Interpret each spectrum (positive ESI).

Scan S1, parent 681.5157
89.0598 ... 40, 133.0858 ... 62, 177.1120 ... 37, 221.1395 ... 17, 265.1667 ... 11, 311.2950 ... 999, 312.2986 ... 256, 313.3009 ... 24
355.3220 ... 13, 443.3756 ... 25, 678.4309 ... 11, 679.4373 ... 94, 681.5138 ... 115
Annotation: Tentatively CCCCCCCCCCCCCCCCCC(=O)OCCOCCOCCOCCOCCOCCOCCOCCOCCO or a related isomer (C36H72O11, [M+H]+). It comes off at 7.9 min.
Fragment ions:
681.5138 C36H73O11+ precursor
311.2950 C20H39O2+
133.0858 C6H13O3+
Possible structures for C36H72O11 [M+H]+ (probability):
CCCCCCCCCCCCCCCCCC(=O)OCCOCCOCCOCCOCCOCCOCCOCCOCCO 67%
something else 33%

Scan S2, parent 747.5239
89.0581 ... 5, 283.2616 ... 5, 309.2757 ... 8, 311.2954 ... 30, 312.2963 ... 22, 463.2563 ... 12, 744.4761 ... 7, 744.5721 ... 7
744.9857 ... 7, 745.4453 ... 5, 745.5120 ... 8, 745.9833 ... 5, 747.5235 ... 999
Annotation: Tentative composition C38H76NaO12+. This scan alone may not settle the call. It comes off at 7.9 min.

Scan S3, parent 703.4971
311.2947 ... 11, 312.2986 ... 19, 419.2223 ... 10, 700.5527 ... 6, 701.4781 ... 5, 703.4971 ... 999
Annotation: Likely formula C36H72O11 ([M+Na]+, ion C36H72NaO11+). It comes off at 7.9 min.

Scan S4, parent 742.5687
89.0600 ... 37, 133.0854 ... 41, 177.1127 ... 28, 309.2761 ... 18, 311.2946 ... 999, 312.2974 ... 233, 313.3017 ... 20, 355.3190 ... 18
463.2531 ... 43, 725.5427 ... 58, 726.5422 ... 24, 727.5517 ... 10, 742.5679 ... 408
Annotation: Tentatively CCCCCCCCCCCCCCCCCC(=O)OCCOCCOCCOCCOCCOCCOCCOCCOCCOCCO or a related isomer (C38H76O12, [M+NH4]+). It comes off at 7.9 min.
Fragment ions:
742.5679 C38H80NO12+ precursor
725.5427 C38H77O12+ loss of NH3
311.2946 C20H39O2+
133.0854 C6H13O3+
Possible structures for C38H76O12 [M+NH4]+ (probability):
CCCCCCCCCCCCCCCCCC(=O)OCCOCCOCCOCCOCCOCCOCCOCCOCCOCCO 69%
something else 31%

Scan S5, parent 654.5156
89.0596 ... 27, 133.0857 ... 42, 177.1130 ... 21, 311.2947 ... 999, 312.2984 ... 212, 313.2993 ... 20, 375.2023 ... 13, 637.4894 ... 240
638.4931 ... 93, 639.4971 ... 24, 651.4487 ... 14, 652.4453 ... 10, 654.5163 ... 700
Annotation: [M+NH4]+ of C34H68O10; probably CCCCCCCCCCCCCCCCCC(=O)OCCOCCOCCOCCOCCOCCOCCOCCO or a near isomer. It comes off at 7.9 min.
Fragment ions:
654.5163 C34H72NO10+ precursor
637.4894 C34H69O10+ loss of NH3
311.2947 C20H39O2+
Possible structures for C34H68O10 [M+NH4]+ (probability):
CCCCCCCCCCCCCCCCCC(=O)OCCOCCOCCOCCOCCOCCOCCOCCO 72%
something else 28%

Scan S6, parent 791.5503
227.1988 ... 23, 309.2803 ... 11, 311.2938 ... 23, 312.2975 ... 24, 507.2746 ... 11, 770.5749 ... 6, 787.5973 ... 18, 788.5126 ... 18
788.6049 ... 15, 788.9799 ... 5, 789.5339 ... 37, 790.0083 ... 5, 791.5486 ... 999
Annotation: Tentative composition C41H80N2O10P+. This scan alone may not settle the call. It comes off at 7.9 min.

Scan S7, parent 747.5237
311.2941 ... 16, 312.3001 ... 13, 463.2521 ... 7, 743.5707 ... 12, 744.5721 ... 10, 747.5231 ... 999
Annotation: Tentatively CCCCCCCCCCCCCCCCCC(=O)OCCOCCOCCOCCOCCOCCOCCOCCOCCOCCO or a related isomer (C38H76O12, [M+Na]+). It comes off at 7.9 min.

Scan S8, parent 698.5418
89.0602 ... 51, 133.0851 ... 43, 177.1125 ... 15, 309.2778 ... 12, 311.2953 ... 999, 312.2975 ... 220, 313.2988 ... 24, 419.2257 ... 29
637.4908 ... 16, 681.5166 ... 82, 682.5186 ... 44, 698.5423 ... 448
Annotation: [M+NH4]+ of C36H72O11; probably CCCCCCCCCCCCCCCCCC(=O)OCCOCCOCCOCCOCCOCCOCCOCCOCCO or a near isomer. It comes off at 7.9 min.
Fragment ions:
698.5423 C36H76NO11+ precursor
311.2953 C20H39O2+
133.0851 C6H13O3+
89.0602 C4H9O2+
Possible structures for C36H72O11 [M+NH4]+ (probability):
CCCCCCCCCCCCCCCCCC(=O)OCCOCCOCCOCCOCCOCCOCCOCCOCCO 70%
something else 30%

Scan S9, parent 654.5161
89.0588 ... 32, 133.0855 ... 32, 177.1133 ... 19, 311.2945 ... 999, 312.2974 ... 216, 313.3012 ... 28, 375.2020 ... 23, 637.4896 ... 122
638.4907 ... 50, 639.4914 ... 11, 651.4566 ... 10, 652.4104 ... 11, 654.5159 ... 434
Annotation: [M+NH4]+ of C34H68O10; probably CCCCCCCCCCCCCCCCCC(=O)OCCOCCOCCOCCOCCOCCOCCOCCO or a near isomer. Likely class: Fatty Acyls. It comes off at 7.9 min.
Fragment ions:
654.5159 C34H72NO10+ precursor
637.4896 C34H69O10+ loss of NH3
311.2945 C20H39O2+
Possible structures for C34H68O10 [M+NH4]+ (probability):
CCCCCCCCCCCCCCCCCC(=O)OCCOCCOCCOCCOCCOCCOCCOCCO 73%
something else 27%

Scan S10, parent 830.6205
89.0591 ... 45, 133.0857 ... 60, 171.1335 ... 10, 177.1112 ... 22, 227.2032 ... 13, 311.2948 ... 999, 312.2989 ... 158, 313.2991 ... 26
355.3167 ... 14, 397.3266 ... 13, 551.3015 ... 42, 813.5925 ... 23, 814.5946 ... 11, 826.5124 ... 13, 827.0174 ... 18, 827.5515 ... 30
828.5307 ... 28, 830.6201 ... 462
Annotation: Tentatively CCCCCCCCCCCCCCCCCC(=O)OCCOCCOCCOCCOCCOCCOCCOCCOCCOCCOCCOCCO or a related isomer (C42H84O14, [M+NH4]+). This scan alone may not settle the call. It comes off at 7.8 min.
Fragment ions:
830.6201 C42H88NO14+ precursor
311.2948 C20H39O2+
133.0857 C6H13O3+
89.0591 C4H9O2+
Possible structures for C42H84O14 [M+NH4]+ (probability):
CCCCCCCCCCCCCCCCCC(=O)OCCOCCOCCOCCOCCOCCOCCOCCOCCOCCOCCOCCO 62%
something else 38%

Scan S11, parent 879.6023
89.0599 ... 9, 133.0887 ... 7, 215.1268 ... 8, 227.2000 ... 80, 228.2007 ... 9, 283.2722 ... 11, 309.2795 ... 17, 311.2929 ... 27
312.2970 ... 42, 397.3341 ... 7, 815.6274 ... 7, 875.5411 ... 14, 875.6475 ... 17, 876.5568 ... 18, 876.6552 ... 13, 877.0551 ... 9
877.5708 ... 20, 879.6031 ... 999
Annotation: Tentative composition C44H88NaO15+. This ion alone may not settle the call. It comes off at 7.8 min.

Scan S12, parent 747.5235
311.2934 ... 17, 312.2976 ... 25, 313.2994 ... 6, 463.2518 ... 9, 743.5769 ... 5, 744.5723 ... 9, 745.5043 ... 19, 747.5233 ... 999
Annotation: Tentative composition C38H76NaO12+. This scan alone may not settle the call. It comes off at 7.9 min.

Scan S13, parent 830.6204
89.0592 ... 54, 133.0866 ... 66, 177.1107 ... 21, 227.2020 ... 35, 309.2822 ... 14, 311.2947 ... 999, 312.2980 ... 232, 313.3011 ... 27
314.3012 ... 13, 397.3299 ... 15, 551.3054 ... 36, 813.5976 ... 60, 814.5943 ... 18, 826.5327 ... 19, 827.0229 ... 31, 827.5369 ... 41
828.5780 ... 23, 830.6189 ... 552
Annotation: Tentatively CCCCCCCCCCCCCCCCCC(=O)OCCOCCOCCOCCOCCOCCOCCOCCOCCOCCOCCOCCO or a related isomer (C42H84O14, [M+NH4]+). This scan alone may not settle the call. It comes off at 7.8 min.
Fragment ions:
830.6189 C42H88NO14+ precursor
311.2947 C20H39O2+
133.0866 C6H13O3+
89.0592 C4H9O2+
Possible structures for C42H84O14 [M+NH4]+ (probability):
CCCCCCCCCCCCCCCCCC(=O)OCCOCCOCCOCCOCCOCCOCCOCCOCCOCCOCCOCCO 62%
something else 38%

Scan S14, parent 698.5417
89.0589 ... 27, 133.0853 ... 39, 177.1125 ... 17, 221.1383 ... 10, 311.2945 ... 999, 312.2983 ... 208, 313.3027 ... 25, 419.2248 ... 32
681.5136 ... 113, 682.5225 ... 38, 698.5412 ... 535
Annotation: [M+NH4]+ of C36H72O11; probably CCCCCCCCCCCCCCCCCC(=O)OCCOCCOCCOCCOCCOCCOCCOCCOCCO or a near isomer. It comes off at 7.9 min.
Fragment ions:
698.5412 C36H76NO11+ precursor
681.5136 C36H73O11+ loss of NH3
311.2945 C20H39O2+
Possible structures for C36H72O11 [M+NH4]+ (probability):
CCCCCCCCCCCCCCCCCC(=O)OCCOCCOCCOCCOCCOCCOCCOCCOCCO 70%
something else 30%

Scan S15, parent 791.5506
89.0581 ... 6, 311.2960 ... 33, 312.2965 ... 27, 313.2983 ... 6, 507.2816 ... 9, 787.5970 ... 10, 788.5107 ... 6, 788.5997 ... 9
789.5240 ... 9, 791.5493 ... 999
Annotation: Tentative composition C40H80NaO13+. This ion alone may not settle the call. It comes off at 7.8 min.
